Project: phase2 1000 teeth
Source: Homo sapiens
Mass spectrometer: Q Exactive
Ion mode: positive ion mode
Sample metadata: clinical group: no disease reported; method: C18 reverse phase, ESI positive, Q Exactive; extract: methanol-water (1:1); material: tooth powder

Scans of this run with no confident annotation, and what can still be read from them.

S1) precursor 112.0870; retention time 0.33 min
peakList = {83.061: (4, "C4H7N2+ loss of CH3N"), 95.024: 9, 95.060: (64, "C5H7N2+ loss of NH3"), 96.044: 11, 102.022: 3, 107.001: 4, 112.087: (100, "precursor")}
Annotation?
Likely Histamine, NCCc1c[nH]cn1 (C5H9N3, [M+H]+). Estimated probability 0.81.
Candidates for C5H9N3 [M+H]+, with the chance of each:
- Histamine, NCCc1c[nH]cn1, p=0.81
- none of these, p=0.19

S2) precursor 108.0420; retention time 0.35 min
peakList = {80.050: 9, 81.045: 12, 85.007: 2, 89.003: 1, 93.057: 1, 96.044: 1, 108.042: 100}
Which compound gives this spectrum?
Not annotated.

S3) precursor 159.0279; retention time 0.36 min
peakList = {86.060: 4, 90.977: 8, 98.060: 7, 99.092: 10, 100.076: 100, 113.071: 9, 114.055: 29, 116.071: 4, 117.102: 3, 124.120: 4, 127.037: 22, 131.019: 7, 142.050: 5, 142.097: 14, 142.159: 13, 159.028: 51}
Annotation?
Best ion formula, uncertain: C5H4N4NaO+. Another ion of the same compound would help confirm this. Some main peaks are unassigned, so the spectrum may be mixed.

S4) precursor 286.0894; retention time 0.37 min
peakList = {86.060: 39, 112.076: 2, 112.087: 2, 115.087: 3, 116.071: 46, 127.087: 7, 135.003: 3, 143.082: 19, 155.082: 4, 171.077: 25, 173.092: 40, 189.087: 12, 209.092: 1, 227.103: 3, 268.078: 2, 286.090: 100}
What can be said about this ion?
Composition C10H17NNaO7+; not identified further. Another ion of the same compound would help confirm this.

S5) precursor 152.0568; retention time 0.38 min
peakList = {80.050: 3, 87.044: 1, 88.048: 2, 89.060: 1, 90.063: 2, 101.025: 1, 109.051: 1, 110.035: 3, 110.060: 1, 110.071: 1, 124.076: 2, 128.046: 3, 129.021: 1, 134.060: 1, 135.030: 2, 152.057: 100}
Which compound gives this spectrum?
Composition C5H6N5O+; not identified further.

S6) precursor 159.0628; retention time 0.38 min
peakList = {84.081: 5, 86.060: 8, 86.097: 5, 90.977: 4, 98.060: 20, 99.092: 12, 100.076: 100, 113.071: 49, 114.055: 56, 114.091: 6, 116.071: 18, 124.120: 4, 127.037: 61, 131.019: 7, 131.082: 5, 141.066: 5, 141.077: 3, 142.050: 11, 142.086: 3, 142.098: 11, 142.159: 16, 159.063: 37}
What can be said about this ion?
Precursor loses CH4O to 127.037. Low-mass fragments fit 114.055 C5H8NO2+, 113.071 C5H9N2O+, 86.060 C4H8NO+.

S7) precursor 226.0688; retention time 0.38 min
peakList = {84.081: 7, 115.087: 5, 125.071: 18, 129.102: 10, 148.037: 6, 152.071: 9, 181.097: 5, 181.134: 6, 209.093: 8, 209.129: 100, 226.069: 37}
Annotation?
Best ion formula, uncertain: C8H13NNaO5+. Another ion of the same compound would help confirm this. Some main peaks are unassigned, so the spectrum may be mixed.

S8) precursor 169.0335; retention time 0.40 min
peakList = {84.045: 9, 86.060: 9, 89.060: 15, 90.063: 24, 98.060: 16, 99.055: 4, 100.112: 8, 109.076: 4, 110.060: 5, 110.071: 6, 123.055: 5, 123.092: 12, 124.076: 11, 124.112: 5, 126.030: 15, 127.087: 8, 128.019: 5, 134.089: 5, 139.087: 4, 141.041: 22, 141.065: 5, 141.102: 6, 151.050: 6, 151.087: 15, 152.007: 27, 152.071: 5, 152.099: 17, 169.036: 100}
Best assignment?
Ion C5H5N4O3+, likely [M+H]+ of C5H4N4O3; structure open.

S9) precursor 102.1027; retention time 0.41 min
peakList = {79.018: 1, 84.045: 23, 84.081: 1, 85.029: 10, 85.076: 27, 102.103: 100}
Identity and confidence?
Ion C4H12N3+, likely [M+H]+ of C4H11N3; structure open.

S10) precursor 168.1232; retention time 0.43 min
peakList = {89.060: (100, "C4H9O2+ from *CCOCCO"), 107.070: (6, "C4H11O3+ from *OCCOCCO"), 133.086: (13, "C6H13O3+ loss of H2O + NH3"), 151.097: (57, "C6H15O4+ loss of NH3")}
What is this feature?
Likely Triethylene glycol, OCCOCCOCCO (C6H14O4, [M+NH4]+). Class: Organooxygen compounds. Estimated probability 0.81.
Candidates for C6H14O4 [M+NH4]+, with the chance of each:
- Triethylene glycol, OCCOCCOCCO, p=0.81
- none of these, p=0.19

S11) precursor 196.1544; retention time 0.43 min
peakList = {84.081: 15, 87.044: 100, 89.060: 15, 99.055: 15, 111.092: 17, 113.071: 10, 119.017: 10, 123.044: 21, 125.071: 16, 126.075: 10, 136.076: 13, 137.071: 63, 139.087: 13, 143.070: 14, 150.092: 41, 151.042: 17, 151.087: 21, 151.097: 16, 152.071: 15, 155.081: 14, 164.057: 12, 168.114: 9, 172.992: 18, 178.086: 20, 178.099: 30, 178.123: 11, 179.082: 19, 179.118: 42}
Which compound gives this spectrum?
Low-mass fragments fit 111.092 C6H11N2+.

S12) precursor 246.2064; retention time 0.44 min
peakList = {84.081: (2, "C5H10N+ loss of C8H18O3"), 85.065: (2, "C5H9O+ loss of C8H19NO2"), 86.097: (3, "C5H12N+ loss of C8H16O3"), 101.071: 2, 102.091: (25, "C5H12NO+ loss of C8H16O2"), 103.076: 1, 106.086: (12, "C4H12NO2+ loss of C9H16O"), 118.086: (1, "C5H12NO2+ loss of C8H16O"), 123.117: (3, "C9H15+ loss of C4H13NO3"), 125.071: 3, 126.075: 4, 129.066: 1, 129.091: 1, 129.102: 1, 132.066: (2, "C5H10NO3+ loss of C8H18"), 133.069: 1, 143.118: 2, 146.118: (26, "C7H16NO2+ loss of C6H12O"), 154.106: 1, 181.097: 6, 182.101: 32, 186.076: 1, 201.123: 1, 228.087: 2, 246.207: (100, "precursor")}
Which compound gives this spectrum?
Composition C13H28NO3+; not identified further. Estimated probability 0.98.
Candidates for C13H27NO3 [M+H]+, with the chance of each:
- CC1(C)CC(O)CC(C)(C)N1CCOCCO (in silico), p=0.20
- CC1(C)CC(OCCO)CC(C)(C)N1CCO, p=0.07
- none of these, p=0.73

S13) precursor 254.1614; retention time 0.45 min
peakList = {98.060: 3, 167.118: (8, "C9H15N2O+ loss of C2H5N3O"), 194.129: (22, "C10H16N3O+ loss of CH4N2O"), 195.113: (88, "C10H15N2O2+ loss of CH5N3"), 219.087: 3, 237.135: (6, "C11H17N4O2+ loss of NH3"), 254.162: (100, "precursor")}
Identity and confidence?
[M+H]+ of C11H19N5O2; a weak lead is Verpacamide A, NC(N)=NCCCC1NC(=O)C2CCCN2C1=O or something close to it. Class: Carboxylic acids and derivatives. Estimated probability 0.60.
Candidates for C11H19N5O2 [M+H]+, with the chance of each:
- Verpacamide A, NC(N)=NCCCC1NC(=O)C2CCCN2C1=O, p=0.60
- none of these, p=0.40

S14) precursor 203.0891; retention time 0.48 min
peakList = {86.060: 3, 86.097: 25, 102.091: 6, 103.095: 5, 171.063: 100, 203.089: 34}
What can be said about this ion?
Precursor loses CH4O to 171.063.

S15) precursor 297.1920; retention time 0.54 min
peakList = {88.039: (6, "C3H6NO2+"), 129.102: (100, "C6H13N2O+ loss of C8H12N2O2"), 141.102: (20, "C7H13N2O+ loss of C7H12N2O2"), 169.097: (13, "C8H13N2O2+ loss of C6H12N2O"), 169.134: 4, 200.140: (14, "C9H18N3O2+ loss of C5H7NO"), 210.124: (11, "C10H16N3O2+ loss of C4H9NO"), 226.119: (5, "C10H16N3O3+ loss of C4H9N"), 279.181: 3, 297.192: (18, "precursor")}
Annotation?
Best ion formula, uncertain: C14H25N4O3+. Class: Carboxylic acids and derivatives. Estimated probability 0.86.
Candidates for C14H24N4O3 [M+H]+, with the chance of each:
- CC1NC(=O)C(CCCCN)NC(=O)C2CCCN2C1=O, p=0.09
- CC1NC(=O)C2CCCN2C(=O)C(CCCN)N(C)C1=O (in silico), p=0.05
- CC1NC(=O)C2CCCN2C(=O)C(CCCCN)NC1=O (in silico), p=0.04
- none of these, p=0.82

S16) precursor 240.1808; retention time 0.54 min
peakList = {86.060: 6, 87.044: 4, 89.060: (46, "C4H9O2+ loss of C6H17NO3"), 98.060: 8, 107.070: (6, "C4H11O3+ loss of C6H15NO2"), 126.055: 4, 127.087: 9, 129.102: 6, 133.086: 32, 151.097: (6, "C6H15O4+ loss of C4H11NO"), 166.086: 11, 177.113: (8, "C8H17O4+ loss of C2H9NO"), 195.123: (100, "C8H19O5+ loss of C2H7N"), 222.126: 4}
What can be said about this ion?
[M+NH4]+ of C10H22O5; a weak lead is 3,6,9,12-Tetraoxatetradecan-1-ol, CCOCCOCCOCCOCCO or something close to it. Class: Organooxygen compounds. Estimated probability 0.51.
Candidates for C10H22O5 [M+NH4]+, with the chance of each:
- 3,6,9,12-Tetraoxatetradecan-1-ol, CCOCCOCCOCCOCCO, p=0.41
- none of these, p=0.59

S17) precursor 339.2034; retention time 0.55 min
peakList = {86.060: (14, "C4H8NO+"), 86.096: (4, "C5H12N+"), 114.055: (6, "C5H8NO2+"), 120.081: 3, 129.102: (75, "C6H13N2O+"), 141.102: 3, 142.050: (9, "C6H8NO3+ loss of C10H19N3O"), 143.082: 3, 171.076: (7, "C7H11N2O3+ loss of C9H16N2O"), 183.113: (5, "C9H15N2O2+ loss of C7H12N2O2"), 211.108: (12, "C10H15N2O3+ loss of C6H12N2O"), 226.156: 3, 236.139: 3, 242.150: (85, "C11H20N3O3+ loss of C5H7NO"), 252.135: (8, "C12H18N3O3+ loss of C4H9NO"), 268.128: 3, 321.192: (4, "C16H25N4O3+ loss of H2O"), 339.203: (100, "precursor")}
Which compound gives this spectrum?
Ion C16H27N4O4+, likely [M+H]+ of C16H26N4O4; structure open. Estimated probability 0.89.

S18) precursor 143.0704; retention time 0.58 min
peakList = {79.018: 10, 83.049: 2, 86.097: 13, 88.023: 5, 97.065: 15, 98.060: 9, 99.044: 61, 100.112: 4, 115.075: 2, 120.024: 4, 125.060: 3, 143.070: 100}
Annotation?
Precursor loses CH2O2 to 97.065. Low-mass fragments fit 99.044 C5H7O2+, 98.060 C5H8NO+, 97.065 C6H9O+.

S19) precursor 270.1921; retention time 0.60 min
peakList = {86.060: (5, "C4H8NO+ loss of C8H16N4O"), 87.044: (6, "C4H7O2+ loss of C8H17N5"), 98.060: (5, "C5H8NO+ loss of C7H16N4O"), 114.055: (5, "C5H8NO2+ loss of C7H16N4"), 129.102: 3, 151.097: 2, 166.123: 2, 175.097: 12, 181.061: 6, 182.166: 3, 183.149: (22, "C10H19N2O+ loss of C2H5N3O"), 210.160: 3, 211.144: (80, "C11H19N2O2+ loss of CH5N3"), 252.134: 13, 253.166: (14, "C12H21N4O2+ loss of NH3"), 270.192: (100, "precursor")}
Which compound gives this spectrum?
[M+H]+ of C12H23N5O2; a weak lead is cyclo(L-Leu-Arg), CC(C)CC1NC(=O)C(CCCNC(=N)N)NC1=O or something close to it. Class: Carboxylic acids and derivatives. Estimated probability 0.50.
Candidates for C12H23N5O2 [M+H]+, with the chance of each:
- cyclo(L-Leu-Arg), CC(C)CC1NC(=O)C(CCCNC(=N)N)NC1=O, p=0.42
- CCC(C)C1NC(=O)C(CCCNC(=N)N)NC1=O (in silico), p=0.08
- none of these, p=0.50
